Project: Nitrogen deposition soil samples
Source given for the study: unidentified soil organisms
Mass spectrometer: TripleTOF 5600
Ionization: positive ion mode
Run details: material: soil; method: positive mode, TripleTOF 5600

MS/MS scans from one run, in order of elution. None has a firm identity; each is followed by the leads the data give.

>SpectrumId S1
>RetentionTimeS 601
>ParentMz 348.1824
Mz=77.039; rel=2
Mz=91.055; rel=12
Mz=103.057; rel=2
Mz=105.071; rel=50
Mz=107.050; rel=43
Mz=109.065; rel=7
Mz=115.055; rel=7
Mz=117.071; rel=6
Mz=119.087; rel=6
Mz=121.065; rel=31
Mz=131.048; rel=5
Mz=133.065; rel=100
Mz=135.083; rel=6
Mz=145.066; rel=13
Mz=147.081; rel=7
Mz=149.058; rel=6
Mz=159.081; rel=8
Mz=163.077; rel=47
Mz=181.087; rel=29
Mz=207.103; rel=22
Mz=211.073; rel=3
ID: C19H26NO5+; most likely C19H22O5 as [M+NH4]+. No structure assigned. Confidence 0.74.
Assigned peaks: m/z 91.055 C7H7+; m/z 109.065 C7H9O+; m/z 115.055 C9H7+; m/z 121.065 C8H9O+; m/z 131.048 C9H7O+; m/z 133.065 C9H9O+; m/z 147.081 C10H11O+; m/z 159.081 C11H11O+ (C8H15NO4 lost); m/z 181.087 C10H13O3+ (C9H13NO2 lost); m/z 207.103 C12H15O3+ (C7H11NO2 lost)
Possible structures for C19H22O5 [M+NH4]+ (probability): OCC(O)COc1ccc(Cc2ccc(OCC3CO3)cc2)cc1: 0.13; OCC(O)COc1ccccc1Cc1ccccc1OCC1CO1: 0.06; OCC(O)COc1ccccc1Cc1ccc(OCC2CO2)cc1: 0.05; something else: 0.76

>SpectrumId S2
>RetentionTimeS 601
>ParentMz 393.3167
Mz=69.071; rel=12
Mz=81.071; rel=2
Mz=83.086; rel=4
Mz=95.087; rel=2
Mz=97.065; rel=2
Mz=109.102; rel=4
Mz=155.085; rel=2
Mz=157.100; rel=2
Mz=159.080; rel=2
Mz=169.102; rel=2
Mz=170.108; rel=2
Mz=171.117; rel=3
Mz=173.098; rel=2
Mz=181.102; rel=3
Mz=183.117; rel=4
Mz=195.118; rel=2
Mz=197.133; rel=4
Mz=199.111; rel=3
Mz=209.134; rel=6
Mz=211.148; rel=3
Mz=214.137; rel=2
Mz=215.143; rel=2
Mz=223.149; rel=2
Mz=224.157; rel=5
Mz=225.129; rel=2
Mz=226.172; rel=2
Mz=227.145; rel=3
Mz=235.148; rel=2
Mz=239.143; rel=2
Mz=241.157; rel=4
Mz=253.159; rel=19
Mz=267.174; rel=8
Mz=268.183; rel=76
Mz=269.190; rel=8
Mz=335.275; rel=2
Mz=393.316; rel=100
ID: Tentatively Ergosta-4,6,8(14),22-tetraen-3-one, CC(C)C(C)C=CC(C)C1CCC2=C3C=CC4=CC(=O)CCC4(C)C3CCC21C (C28H40O, [M+H]+). Confidence 0.66.
Assigned peaks: m/z 83.086 C6H11+; m/z 109.102 C8H13+; m/z 171.117 C13H15+; m/z 183.117 C14H15+; m/z 197.133 C15H17+ (C13H24O lost); m/z 199.111 C14H15O+ (C14H26 lost); m/z 211.148 C16H19+ (C12H22O lost); m/z 241.157 C17H21O+ (C11H20 lost); m/z 253.159 C18H21O+ (C10H20 lost); m/z 267.174 C19H23O+ (C9H18 lost); m/z 268.183 C19H24O+•; m/z 393.316 precursor
Possible structures for C28H40O [M+H]+ (probability): Ergosta-4,6,8(14),22-tetraen-3-one, CC(C)C(C)C=CC(C)C1CCC2=C3C=CC4=CC(=O)CCC4(C)C3CCC21C: 0.66; something else: 0.34

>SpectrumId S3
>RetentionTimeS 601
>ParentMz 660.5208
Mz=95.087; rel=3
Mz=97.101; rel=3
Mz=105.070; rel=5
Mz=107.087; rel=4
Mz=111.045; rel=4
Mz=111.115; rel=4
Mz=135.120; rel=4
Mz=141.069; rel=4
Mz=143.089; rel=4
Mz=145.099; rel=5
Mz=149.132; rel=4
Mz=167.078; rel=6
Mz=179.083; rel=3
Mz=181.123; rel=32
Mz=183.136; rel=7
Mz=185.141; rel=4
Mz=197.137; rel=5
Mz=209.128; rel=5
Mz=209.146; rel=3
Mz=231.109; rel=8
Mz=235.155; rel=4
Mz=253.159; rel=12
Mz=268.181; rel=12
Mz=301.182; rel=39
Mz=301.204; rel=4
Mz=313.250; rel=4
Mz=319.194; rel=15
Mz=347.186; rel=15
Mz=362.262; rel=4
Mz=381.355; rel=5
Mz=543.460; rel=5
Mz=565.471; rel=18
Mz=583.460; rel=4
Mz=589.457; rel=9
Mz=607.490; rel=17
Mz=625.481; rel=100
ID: Best ion formula, uncertain: C40H70NO6+. Confidence 0.85.
Assigned peaks: m/z 105.070 C8H9+; m/z 149.132 C11H17+; m/z 181.123 C11H17O2+; m/z 253.159 C18H21O+; m/z 268.181 C19H24O+•; m/z 301.182 C19H25O3+; m/z 319.194 C22H25NO+•; m/z 347.186 C20H27O5+; m/z 565.471 C34H63NO5+•; m/z 589.457 C40H61O3+ (H9NO3 lost); m/z 607.490 C37H67O6+ (C3H3N lost); m/z 625.481 C40H65O5+ (H2O + NH3 lost)

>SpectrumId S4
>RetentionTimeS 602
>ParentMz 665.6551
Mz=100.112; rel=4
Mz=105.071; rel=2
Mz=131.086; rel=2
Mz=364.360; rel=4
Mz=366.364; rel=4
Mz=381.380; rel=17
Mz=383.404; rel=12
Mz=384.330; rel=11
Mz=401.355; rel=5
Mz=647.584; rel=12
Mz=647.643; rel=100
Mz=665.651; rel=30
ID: Neutral losses: H2O to 647.643. Candidate ion formulas, none certain: C42H85N2O3+ (score 0.89, explains 39%). Top candidate: [M+H]+ of C42H84N2O3. Assuming C42H85N2O3+: main product ions: 647.643 C42H83N2O2+, 364.360 C24H46NO+. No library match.

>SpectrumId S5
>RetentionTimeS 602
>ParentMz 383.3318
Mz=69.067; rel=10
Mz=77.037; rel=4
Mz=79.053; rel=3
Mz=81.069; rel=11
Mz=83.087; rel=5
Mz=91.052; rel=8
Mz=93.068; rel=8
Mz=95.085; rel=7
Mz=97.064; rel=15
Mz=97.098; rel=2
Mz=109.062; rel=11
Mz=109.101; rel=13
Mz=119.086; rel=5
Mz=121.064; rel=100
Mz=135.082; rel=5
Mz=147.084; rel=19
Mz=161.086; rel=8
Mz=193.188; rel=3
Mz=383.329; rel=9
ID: Best ion formula, uncertain: C27H43O+. Possibly formed in the source. Confidence 0.81.
Assigned peaks: m/z 81.069 C6H9+; m/z 95.085 C7H11+; m/z 97.064 C6H9O+; m/z 109.101 C8H13+; m/z 119.086 C9H11+; m/z 121.064 C8H9O+; m/z 135.082 C9H11O+; m/z 383.329 precursor

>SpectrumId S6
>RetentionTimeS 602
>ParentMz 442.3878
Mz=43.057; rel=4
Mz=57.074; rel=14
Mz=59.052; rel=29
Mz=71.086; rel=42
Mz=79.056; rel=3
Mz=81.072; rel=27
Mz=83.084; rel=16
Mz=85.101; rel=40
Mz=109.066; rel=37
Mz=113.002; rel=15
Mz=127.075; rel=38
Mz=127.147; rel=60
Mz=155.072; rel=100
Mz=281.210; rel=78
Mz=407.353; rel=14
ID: Ion formula C26H52NO4+; adduct and structure open. This ion alone may not settle the call.

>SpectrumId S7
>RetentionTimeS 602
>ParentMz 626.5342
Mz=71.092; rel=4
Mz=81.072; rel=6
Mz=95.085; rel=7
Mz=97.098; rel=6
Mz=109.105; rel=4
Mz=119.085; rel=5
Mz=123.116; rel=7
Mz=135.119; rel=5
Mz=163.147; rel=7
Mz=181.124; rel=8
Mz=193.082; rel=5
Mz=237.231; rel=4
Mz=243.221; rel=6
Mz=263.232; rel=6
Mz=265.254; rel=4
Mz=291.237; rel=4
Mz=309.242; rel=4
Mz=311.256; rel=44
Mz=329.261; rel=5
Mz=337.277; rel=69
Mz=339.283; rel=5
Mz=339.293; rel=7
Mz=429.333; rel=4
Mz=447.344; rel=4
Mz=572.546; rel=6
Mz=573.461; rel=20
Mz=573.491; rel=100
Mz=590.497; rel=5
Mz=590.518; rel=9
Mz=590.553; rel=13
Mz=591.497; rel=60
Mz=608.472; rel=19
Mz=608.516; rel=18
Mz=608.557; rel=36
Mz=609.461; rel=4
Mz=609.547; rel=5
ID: Best ion formula, uncertain: C37H72NO6+. Class: Glycerolipids. Confidence 0.86.
Assigned peaks: m/z 95.085 C7H11+; m/z 119.085 C9H11+; m/z 123.116 C9H15+; m/z 163.147 C12H19+; m/z 309.242 C19H33O3+; m/z 311.256 C19H35O3+; m/z 337.277 C24H35N+•; m/z 573.491 C37H65O4+ (2 H2O + NH3 lost); m/z 590.518 C37H68NO4+ (2 H2O lost); m/z 591.497 C37H67O5+ (H2O + NH3 lost)

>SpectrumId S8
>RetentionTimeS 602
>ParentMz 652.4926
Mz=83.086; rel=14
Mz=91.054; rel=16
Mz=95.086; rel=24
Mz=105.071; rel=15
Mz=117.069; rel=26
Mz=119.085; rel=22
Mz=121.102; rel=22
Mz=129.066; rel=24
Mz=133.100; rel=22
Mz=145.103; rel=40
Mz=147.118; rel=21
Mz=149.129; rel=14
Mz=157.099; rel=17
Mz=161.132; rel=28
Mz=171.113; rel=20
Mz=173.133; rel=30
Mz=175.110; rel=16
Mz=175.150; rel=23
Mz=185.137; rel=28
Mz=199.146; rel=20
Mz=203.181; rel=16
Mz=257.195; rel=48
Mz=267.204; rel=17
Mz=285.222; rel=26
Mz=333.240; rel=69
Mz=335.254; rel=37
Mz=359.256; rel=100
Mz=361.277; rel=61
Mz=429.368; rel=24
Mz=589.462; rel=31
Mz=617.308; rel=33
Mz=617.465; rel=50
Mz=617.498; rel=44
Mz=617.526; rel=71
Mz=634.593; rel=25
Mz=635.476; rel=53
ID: Best ion formula, uncertain: C41H66NO5+.

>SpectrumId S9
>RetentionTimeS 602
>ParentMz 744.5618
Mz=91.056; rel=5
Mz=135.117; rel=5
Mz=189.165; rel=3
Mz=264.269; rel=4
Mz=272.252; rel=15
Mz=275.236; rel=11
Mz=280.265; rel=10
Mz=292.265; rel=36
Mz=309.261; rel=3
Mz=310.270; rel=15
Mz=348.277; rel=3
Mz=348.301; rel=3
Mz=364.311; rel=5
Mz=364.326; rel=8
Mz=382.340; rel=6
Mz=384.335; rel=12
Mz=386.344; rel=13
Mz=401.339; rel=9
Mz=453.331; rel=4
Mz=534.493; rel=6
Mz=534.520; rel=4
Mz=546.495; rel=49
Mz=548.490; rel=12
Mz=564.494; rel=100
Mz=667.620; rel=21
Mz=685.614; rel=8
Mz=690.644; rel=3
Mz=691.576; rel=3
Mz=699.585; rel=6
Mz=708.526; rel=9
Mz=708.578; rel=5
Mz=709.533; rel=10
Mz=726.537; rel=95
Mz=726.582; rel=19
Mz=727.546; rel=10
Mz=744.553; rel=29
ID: Probably HexCer 35:2;O4, C41H77NO10, as [M+H]+.

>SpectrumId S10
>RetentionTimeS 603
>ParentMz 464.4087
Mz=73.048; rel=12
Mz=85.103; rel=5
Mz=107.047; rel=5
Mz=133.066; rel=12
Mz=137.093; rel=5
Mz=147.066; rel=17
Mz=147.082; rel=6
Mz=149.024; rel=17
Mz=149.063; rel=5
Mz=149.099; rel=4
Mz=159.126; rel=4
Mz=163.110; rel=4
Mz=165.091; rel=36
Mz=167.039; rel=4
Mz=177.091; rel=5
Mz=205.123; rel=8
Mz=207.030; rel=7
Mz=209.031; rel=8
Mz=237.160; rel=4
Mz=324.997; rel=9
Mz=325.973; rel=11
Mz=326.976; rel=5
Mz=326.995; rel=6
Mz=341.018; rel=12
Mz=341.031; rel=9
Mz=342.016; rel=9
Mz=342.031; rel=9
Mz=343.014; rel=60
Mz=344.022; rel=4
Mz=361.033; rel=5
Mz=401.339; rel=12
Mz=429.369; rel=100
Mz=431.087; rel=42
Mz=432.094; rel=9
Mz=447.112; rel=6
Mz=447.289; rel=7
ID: Best ion formula, uncertain: C29H54NO3+.

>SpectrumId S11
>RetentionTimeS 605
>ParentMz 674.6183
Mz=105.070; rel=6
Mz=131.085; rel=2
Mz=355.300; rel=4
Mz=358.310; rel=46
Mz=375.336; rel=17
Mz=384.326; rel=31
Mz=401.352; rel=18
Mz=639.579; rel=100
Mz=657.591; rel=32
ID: Best ion formula, uncertain: C42H80N3O3+. This ion alone may not settle the call. Confidence 0.82.
Assigned peaks: m/z 105.070 C8H9+; m/z 358.310 C24H40NO+; m/z 375.336 C24H43N2O+; m/z 401.352 C26H45N2O+; m/z 639.579 C42H75N2O2+ (H2O + NH3 lost); m/z 657.591 C42H77N2O3+ (NH3 lost)

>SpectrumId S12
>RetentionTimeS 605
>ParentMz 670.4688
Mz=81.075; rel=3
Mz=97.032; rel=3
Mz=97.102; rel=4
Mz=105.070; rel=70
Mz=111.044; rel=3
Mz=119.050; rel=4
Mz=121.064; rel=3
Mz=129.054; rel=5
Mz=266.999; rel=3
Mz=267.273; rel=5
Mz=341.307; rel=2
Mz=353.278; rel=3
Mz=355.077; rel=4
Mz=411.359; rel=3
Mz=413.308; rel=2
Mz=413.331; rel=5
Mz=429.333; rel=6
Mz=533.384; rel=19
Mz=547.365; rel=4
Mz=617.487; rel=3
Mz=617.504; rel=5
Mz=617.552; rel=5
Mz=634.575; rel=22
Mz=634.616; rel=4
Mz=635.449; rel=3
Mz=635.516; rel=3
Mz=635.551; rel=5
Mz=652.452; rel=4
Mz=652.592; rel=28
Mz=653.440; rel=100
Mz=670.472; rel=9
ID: Neutral losses: NH3 to 653.440. Candidate ion formulas, none certain: C40H64NO7+ (score 0.67, explains 58%). Assuming C40H64NO7+: peaks explained: 653.440 C40H61O7+, 533.384 C32H53O6+, 429.333 C28H45O3+, 129.054 C6H9O3+, 105.070 C8H9+. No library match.

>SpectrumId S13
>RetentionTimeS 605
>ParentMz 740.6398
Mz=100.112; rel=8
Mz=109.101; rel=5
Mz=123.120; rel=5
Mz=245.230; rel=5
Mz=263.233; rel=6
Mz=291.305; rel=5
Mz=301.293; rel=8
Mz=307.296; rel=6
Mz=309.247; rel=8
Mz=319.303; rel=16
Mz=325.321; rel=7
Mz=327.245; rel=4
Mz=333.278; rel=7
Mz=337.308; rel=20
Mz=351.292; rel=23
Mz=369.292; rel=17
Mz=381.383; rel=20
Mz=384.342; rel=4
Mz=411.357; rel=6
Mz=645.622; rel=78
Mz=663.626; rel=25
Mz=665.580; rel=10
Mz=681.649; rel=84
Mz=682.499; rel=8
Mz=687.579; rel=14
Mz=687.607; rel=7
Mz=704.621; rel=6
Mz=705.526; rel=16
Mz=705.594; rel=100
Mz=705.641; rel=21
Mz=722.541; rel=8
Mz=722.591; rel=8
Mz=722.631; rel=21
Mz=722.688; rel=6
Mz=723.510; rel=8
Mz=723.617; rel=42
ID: Neutral losses: NH3 to 723.617, H2O to 722.631. Low-mass fragments fit 100.112 C6H14N+. No formula scored well. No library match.

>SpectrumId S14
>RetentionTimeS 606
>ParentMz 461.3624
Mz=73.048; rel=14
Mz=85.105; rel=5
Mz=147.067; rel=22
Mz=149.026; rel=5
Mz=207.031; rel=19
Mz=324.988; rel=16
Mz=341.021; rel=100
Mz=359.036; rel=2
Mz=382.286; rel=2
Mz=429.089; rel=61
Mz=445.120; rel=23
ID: Likely siloxane background ion. Confidence 0.95.

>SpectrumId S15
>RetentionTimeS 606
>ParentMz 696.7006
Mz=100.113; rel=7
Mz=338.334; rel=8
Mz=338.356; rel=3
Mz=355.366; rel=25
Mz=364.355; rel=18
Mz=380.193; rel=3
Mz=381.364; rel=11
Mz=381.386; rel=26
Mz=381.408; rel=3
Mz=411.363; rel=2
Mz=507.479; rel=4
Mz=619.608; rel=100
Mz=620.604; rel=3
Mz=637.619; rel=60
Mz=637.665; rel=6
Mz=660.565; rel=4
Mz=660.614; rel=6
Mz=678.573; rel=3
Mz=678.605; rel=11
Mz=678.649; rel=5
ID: Likely inorganic or metal-containing ion. Confidence 0.80.

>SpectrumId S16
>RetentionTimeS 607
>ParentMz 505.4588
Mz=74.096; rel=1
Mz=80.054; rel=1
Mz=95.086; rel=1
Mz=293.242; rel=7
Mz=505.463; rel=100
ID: Ion formula C31H62NaO3+; adduct and structure open. This ion alone may not settle the call.
